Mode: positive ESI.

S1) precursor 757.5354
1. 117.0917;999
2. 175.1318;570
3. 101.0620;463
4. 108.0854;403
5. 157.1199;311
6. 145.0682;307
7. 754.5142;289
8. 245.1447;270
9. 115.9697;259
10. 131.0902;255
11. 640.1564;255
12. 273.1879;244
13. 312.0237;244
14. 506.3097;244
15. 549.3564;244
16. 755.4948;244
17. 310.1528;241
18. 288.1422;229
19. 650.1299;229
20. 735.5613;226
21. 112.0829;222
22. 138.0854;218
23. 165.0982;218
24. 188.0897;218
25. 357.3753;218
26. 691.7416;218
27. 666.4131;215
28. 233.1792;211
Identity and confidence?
Fragments with one fitting formula: 117.0917 C6H13O2+. Eluted at 12.3 min.

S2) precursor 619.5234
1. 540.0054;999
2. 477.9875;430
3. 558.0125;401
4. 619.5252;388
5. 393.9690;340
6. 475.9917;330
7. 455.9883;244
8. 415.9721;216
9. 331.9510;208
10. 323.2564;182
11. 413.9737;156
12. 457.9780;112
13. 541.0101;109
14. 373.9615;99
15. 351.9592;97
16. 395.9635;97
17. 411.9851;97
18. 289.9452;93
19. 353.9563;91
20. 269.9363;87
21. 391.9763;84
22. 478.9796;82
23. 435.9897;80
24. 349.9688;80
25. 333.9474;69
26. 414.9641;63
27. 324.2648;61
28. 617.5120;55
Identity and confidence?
Best ion formula, uncertain: C39H71O5+. Much of the strong signal is not assigned to this ion. Eluted at 14.2 min.

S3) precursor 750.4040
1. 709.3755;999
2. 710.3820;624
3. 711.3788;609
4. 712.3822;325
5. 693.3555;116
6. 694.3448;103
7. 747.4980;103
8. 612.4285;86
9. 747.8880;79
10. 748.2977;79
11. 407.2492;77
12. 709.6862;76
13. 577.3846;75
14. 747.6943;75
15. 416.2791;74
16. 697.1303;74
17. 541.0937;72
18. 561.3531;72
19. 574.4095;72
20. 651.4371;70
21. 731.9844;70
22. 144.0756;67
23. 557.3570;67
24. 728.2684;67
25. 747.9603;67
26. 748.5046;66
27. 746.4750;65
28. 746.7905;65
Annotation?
Neutral losses: C4H8 to 694.3448. Fragments with one fitting formula: 144.0756 C5H10N3O2+. Tentative formulas, best first: C39H60NO13+ 0.17. Eluted at 15.4 min.

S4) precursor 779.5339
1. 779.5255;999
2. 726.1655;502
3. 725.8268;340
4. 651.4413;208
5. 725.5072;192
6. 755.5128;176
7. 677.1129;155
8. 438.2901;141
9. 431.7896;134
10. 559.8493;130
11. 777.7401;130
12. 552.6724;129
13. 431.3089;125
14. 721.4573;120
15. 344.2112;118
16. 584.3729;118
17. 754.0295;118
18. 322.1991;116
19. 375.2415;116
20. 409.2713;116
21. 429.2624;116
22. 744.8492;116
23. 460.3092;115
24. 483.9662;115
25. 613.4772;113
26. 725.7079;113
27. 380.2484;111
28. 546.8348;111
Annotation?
Neutral losses: 3 H2O to 725.5072. Eluted at 14.6 min.

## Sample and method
Organism or sample type: Homo sapiens
Acquired on: maXis
Study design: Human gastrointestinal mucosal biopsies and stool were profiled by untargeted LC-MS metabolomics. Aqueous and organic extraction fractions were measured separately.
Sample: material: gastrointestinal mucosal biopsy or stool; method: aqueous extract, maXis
Project: Human dataset
Repository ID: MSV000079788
